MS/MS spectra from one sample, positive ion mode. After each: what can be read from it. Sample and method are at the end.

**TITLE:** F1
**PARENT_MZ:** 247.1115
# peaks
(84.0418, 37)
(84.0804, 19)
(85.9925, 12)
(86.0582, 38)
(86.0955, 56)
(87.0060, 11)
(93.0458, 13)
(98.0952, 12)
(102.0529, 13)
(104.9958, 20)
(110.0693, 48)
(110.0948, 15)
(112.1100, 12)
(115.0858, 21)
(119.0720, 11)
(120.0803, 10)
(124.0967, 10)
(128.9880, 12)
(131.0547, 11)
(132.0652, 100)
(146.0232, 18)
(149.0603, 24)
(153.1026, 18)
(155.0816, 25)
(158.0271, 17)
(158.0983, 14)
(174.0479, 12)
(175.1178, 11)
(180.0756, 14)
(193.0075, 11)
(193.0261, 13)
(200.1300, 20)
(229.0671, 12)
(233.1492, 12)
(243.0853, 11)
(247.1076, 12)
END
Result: By mass alone: 155.0816 C7H11N2O2+, 153.1026 C8H13N2O+, 132.0652 C5H10NO3+, 84.0804 C5H10N+. Possible markers: 84.0804 (lysine or pipecolate immonium). Retention time: 1.0 min.

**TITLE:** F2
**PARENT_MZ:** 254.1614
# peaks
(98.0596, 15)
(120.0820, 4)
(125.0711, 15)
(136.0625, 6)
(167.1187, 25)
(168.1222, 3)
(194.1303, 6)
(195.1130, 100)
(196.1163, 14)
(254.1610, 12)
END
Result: Tentatively Verpacamide A, NC(N)=NCCCC1NC(=O)C2CCCN2C1=O or a related isomer (C11H19N5O2, [M+H]+). Class: Carboxylic acids and derivatives. Retention time: 1.0 min.
Ranked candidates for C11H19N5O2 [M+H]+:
  58% Verpacamide A, NC(N)=NCCCC1NC(=O)C2CCCN2C1=O
  42% not listed
Annotated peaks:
  98.0596 = C5H8NO+
  125.0711 = C6H9N2O+
  136.0625 = C5H6N5+
  167.1187 = C9H15N2O+
  195.1130 = C10H15N2O2+
  254.1610 = C11H20N5O2+ (precursor)

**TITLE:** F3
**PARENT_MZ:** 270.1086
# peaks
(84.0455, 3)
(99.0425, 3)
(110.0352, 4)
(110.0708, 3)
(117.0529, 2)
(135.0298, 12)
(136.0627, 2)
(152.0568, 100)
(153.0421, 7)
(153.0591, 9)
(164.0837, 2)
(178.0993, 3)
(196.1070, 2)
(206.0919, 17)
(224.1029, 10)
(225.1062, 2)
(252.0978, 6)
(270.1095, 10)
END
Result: Tentative composition C11H16N3O5+. Another ion of the same compound would help confirm this. Retention time: 1.0 min.

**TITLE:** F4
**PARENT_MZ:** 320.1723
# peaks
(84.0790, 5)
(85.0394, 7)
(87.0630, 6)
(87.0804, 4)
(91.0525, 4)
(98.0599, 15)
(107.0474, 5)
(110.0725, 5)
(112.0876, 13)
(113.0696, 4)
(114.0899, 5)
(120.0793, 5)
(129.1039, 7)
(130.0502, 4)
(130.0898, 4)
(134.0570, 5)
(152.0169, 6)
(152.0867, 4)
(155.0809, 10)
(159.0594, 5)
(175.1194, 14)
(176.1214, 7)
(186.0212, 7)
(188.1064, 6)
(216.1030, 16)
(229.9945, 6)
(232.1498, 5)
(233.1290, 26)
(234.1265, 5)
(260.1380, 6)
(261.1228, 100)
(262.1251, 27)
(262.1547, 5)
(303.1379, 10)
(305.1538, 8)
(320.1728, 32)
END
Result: Tentative composition C15H22N5O3+. A better scan would help confirm this. Retention time: 1.0 min.
Ranked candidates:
  25% N=C(N)NCCCC1NC(=O)C(Cc2ccc(O)cc2)NC1=O as [M+H]+
  6% Kyotorphin, N=C(N)NCCCC(NC(=O)C(N)Cc1ccc(O)cc1)C(=O)O as [M+H-H2O]+
  69% not listed
Annotated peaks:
  85.0394 = C3H5N2O+
  87.0804 = C5H11O+
  98.0599 = C5H8NO+
  112.0876 = C5H10N3+
  130.0502 = C5H8NO3+
  155.0809 = C7H11N2O2+
  175.1194 = C6H15N4O2+
  188.1064 = C12H14NO+
  233.1290 = C13H17N2O2+
  261.1228 = C14H17N2O3+
  262.1547 = C14H20N3O2+
  320.1728 = C15H22N5O3+ (precursor)

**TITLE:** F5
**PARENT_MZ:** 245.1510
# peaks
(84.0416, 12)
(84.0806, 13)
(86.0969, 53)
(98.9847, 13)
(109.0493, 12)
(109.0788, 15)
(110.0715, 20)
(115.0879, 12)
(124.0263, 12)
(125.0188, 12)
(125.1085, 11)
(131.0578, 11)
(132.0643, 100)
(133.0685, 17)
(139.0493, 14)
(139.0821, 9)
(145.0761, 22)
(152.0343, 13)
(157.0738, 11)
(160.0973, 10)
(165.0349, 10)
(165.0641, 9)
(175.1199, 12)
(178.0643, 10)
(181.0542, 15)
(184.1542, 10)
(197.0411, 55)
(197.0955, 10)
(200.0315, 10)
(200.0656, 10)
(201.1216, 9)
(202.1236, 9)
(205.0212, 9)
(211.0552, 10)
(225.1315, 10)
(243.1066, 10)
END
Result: Ion formula C11H21N2O4+; adduct and structure open. A better scan would help confirm this. Retention time: 1.0 min.

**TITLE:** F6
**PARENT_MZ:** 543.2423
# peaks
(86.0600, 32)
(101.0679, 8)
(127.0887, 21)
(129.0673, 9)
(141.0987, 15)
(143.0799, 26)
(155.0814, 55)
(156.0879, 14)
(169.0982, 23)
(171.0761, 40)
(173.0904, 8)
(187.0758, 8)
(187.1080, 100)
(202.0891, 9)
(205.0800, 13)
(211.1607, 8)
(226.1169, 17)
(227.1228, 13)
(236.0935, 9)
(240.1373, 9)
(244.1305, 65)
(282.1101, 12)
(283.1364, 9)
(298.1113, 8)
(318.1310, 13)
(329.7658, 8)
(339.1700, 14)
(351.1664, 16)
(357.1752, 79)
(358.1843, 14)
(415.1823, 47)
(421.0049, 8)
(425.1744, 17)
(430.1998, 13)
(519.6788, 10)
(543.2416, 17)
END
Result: Ion C22H35N6O10+, likely [M+H]+ of C22H34N6O10; structure open. A better scan would help confirm this. Retention time: 1.0 min.
Annotated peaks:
  86.0600 = C4H8NO+
  155.0814 = C7H11N2O2+
  156.0879 = C5H10N5O+
  171.0761 = C7H11N2O3+
  187.0758 = C12H11O2+
  187.1080 = C8H15N2O3+
  236.0935 = C13H10N5+
  283.1364 = C7H19N6O6+
  318.1310 = C14H22O8+•
  339.1700 = C20H23N2O3+
  351.1664 = C16H23N4O5+
  357.1752 = C14H29O10+
  415.1823 = C17H27N4O8+
  425.1744 = C14H27N5O10+•
  543.2416 = C22H35N6O10+ (precursor)

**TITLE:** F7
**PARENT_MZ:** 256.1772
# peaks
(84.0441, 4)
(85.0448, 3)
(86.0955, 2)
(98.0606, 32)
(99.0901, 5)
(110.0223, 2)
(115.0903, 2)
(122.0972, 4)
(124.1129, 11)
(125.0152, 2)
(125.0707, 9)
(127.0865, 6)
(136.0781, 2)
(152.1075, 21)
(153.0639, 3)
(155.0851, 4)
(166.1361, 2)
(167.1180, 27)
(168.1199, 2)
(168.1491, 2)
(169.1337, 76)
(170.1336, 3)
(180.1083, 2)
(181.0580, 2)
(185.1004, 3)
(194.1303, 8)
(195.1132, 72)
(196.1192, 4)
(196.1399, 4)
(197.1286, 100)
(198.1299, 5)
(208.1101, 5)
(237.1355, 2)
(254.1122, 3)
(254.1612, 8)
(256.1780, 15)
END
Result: Tentative composition C11H22N5O2+. Class: Carboxylic acids and derivatives. Retention time: 1.0 min.
Ranked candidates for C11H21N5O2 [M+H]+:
  16% CC(C)C1NC(=O)C(CCCNC(=N)N)NC1=O (in silico)
  84% not listed
Annotated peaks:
  84.0441 = C4H6NO+
  98.0606 = C5H8NO+
  124.1129 = C8H14N+
  125.0707 = C6H9N2O+
  127.0865 = C6H11N2O+
  152.1075 = C9H14NO+
  167.1180 = C9H15N2O+
  169.1337 = C9H17N2O+
  195.1132 = C10H15N2O2+
  197.1286 = C10H17N2O2+
  256.1780 = C11H22N5O2+ (precursor)

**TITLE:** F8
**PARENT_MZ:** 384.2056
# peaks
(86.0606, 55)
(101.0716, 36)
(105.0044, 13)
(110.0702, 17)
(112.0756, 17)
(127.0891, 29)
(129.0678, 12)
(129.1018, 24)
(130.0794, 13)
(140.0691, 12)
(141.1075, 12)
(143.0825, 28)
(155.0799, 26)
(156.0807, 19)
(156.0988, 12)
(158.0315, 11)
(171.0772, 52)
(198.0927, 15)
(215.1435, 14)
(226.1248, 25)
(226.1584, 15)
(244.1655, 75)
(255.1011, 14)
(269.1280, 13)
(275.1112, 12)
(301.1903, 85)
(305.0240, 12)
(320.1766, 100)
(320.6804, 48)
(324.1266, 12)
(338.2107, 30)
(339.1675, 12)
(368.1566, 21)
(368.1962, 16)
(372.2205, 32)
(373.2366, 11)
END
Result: By mass alone: 156.0807 C11H10N+, 112.0756 C6H10NO+, 86.0606 C4H8NO+. Retention time: 1.0 min.

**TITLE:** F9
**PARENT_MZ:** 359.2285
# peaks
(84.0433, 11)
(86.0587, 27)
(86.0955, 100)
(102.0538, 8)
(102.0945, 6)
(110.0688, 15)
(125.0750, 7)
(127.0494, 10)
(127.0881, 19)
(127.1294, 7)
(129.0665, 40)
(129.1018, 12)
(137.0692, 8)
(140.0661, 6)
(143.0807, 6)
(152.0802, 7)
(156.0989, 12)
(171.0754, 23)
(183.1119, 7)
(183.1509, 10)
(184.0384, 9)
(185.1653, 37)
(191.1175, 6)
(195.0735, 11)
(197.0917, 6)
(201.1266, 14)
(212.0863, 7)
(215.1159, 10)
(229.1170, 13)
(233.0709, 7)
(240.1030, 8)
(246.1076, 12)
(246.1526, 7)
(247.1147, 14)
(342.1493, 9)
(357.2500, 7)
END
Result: Tentative composition C16H31N4O5+. A better scan would help confirm this. Retention time: 1.0 min.
Ranked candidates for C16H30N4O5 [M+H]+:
  16% Leu-Val-Gln, CC(C)CC(N)C(=O)NC(C(=O)NC(CCC(N)=O)C(=O)O)C(C)C
  6% Val-Ile-Gln, CCC(C)C(NC(=O)C(N)C(C)C)C(=O)NC(CCC(N)=O)C(=O)O
  6% Ile-Val-Gln, CCC(C)C(N)C(=O)NC(C(=O)NC(CCC(N)=O)C(=O)O)C(C)C
  3% Val-Leu-Gln, CC(C)CC(NC(=O)C(N)C(C)C)C(=O)NC(CCC(N)=O)C(=O)O
  69% not listed
Annotated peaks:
  86.0955 = C5H12N+
  127.0494 = C5H7N2O2+
  129.0665 = C5H9N2O2+
  129.1018 = C6H13N2O+
  143.0807 = C6H11N2O2+
  171.0754 = C7H11N2O3+
  183.1119 = C9H15N2O2+
  184.0384 = C11H6NO2+
  185.1653 = C10H21N2O+
  191.1175 = C11H15N2O+
  197.0917 = C9H13N2O3+
  201.1266 = C14H17O+
  246.1076 = C9H16N3O5+

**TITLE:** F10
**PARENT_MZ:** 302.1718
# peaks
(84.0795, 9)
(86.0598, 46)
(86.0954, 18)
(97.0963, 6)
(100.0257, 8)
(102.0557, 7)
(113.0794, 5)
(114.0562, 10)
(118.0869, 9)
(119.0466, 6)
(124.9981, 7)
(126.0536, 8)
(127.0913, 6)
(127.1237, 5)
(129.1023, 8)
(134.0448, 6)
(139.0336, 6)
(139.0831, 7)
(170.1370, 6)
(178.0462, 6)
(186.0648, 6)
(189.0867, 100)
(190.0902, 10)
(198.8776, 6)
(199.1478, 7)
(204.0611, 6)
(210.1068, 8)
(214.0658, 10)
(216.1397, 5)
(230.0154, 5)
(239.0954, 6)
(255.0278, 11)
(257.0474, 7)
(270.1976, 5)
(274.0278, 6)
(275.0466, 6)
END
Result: Tentative composition C13H24N3O5+. Retention time: 1.1 min.
Ranked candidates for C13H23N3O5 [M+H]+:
  7% CCC(C)C(N)C(=O)N1CC(O)CC1C(=O)NCC(=O)O (in silico)
  3% CC(=O)NC(C)C(=O)NC(CC(C)C)C(=O)NCC(=O)O
  90% not listed
Annotated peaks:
  86.0598 = C4H8NO+
  102.0557 = C4H8NO2+
  118.0869 = C5H12NO2+
  124.9981 = C4HN2O3+
  127.1237 = C7H15N2+
  129.1023 = C6H13N2O+
  134.0448 = C4H8NO4+
  178.0462 = C4H8N3O5+
  189.0867 = C7H13N2O4+
  204.0611 = C6H10N3O5+

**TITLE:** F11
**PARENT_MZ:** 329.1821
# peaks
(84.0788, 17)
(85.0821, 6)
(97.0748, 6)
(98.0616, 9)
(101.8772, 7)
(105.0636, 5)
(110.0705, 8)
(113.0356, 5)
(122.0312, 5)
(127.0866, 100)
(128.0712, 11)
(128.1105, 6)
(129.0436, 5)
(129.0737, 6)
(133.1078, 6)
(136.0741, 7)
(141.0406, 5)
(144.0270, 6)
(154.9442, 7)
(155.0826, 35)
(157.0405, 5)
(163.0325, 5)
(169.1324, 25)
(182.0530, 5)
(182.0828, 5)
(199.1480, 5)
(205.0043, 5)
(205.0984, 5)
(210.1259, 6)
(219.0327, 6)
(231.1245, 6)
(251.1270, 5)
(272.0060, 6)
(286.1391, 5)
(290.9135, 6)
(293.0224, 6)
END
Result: Tentative composition C14H25N4O5+. Retention time: 1.1 min.
Annotated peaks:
  110.0705 = C5H8N3+
  127.0866 = C6H11N2O+
  128.0712 = C6H10NO2+
  133.1078 = C4H13N4O+
  141.0406 = C4H5N4O2+
  157.0405 = C9H5N2O+
  231.1245 = C12H15N4O+
  286.1391 = C12H20N3O5+

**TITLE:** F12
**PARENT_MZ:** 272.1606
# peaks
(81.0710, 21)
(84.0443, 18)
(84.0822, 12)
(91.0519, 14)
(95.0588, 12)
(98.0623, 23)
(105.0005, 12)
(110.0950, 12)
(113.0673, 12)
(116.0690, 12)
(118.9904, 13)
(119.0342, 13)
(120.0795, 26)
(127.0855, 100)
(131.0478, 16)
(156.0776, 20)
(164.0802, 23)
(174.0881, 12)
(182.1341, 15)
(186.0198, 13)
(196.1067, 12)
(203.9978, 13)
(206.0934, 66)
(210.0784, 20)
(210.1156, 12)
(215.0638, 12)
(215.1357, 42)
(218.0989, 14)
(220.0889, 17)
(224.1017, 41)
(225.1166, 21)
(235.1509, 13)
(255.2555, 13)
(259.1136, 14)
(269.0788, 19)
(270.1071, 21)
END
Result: Ion formula C12H22N3O4+; adduct and structure open. A better scan would help confirm this. Retention time: 1.1 min.

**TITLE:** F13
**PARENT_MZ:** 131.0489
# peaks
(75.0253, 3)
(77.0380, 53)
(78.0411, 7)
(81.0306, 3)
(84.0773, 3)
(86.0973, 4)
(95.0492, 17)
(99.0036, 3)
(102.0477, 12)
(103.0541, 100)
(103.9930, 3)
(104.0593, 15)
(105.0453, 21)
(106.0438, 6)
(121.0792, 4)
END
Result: Ion formula C9H7O+; adduct and structure open. A better scan would help confirm this. Retention time: 1.1 min.
Annotated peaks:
  77.0380 = C6H5+
  103.0541 = C8H7+

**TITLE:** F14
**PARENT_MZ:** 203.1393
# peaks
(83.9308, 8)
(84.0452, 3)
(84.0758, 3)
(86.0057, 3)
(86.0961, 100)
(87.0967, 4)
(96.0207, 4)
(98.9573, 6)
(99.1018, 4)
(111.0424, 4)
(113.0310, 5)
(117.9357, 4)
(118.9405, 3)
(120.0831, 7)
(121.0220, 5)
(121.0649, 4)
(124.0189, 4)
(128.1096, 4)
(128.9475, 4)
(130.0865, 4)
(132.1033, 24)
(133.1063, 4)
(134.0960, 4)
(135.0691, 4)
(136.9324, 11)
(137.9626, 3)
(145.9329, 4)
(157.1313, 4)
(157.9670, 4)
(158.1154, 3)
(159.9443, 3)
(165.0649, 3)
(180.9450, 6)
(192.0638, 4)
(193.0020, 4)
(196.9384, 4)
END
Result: Ion C9H19N2O3+, likely [M+H]+ of C9H18N2O3; structure open. Class: Carboxylic acids and derivatives. Retention time: 1.1 min.
Ranked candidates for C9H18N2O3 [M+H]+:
  11% Ala-Ile, CCC(C)C(NC(=O)C(C)N)C(=O)O
  5% Leu-ala, CC(C)CC(N)C(=O)NC(C)C(=O)O
  4% Ala-Leu, CC(C)CC(NC(=O)C(C)N)C(=O)O
  80% not listed
Annotated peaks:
  86.0961 = C5H12N+
  130.0865 = C6H12NO2+

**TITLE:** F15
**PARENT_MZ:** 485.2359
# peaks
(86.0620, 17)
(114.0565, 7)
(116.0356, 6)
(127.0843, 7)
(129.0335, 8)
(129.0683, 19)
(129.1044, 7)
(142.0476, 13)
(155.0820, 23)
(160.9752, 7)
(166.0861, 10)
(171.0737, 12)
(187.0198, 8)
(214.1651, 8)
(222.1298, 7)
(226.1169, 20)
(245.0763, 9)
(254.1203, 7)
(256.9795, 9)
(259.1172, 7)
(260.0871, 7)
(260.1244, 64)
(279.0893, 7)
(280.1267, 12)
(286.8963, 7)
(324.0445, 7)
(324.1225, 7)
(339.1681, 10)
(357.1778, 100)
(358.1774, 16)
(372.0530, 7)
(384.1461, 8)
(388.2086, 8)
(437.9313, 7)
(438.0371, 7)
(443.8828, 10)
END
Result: Tentative composition C20H33N6O8+. A better scan would help confirm this. Retention time: 1.2 min.
Annotated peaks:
  129.0335 = C9H5O+
  142.0476 = C4H6N4O2+•
  155.0820 = C7H11N2O2+
  166.0861 = C9H12NO2+
  187.0198 = C2H7N2O8+
  245.0763 = C9H13N2O6+
  259.1172 = C12H19O6+
  260.0871 = C9H14N3O6+
  260.1244 = C10H18N3O5+
  357.1778 = C15H25N4O6+
  358.1774 = C19H24N3O4+
  388.2086 = C17H30N3O7+

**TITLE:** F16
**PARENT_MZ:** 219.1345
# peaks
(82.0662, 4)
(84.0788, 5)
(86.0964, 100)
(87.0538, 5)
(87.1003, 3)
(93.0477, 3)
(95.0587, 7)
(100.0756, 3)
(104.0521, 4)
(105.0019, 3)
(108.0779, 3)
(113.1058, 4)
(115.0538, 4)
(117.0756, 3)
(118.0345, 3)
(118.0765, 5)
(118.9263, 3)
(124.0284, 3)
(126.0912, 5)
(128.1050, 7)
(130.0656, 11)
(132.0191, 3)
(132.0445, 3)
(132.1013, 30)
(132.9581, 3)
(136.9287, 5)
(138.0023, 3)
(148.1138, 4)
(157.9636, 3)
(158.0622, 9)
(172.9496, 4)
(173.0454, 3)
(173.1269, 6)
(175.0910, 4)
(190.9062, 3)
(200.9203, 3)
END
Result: Ion C9H19N2O4+, likely [M+H]+ of C9H18N2O4; structure open. A better scan would help confirm this. Retention time: 1.2 min.
Annotated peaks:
  86.0964 = C5H12N+
  126.0912 = C7H12NO+
  130.0656 = C9H8N+
  132.1013 = C6H14NO2+

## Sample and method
Source given for the study: multiple bacteria species
Acquired on: maXis
Study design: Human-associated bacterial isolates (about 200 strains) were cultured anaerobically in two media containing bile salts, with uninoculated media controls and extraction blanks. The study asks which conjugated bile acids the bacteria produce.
This injection: material: bacterial culture; time: 72 h anaerobic incubation; extract: methanol; medium: fecal culture medium with bile salts; method: polar C18 reverse phase, positive ESI, maXis Q-ToF; strain: Clostridiales bacterium 4_1_37FAA
Dataset: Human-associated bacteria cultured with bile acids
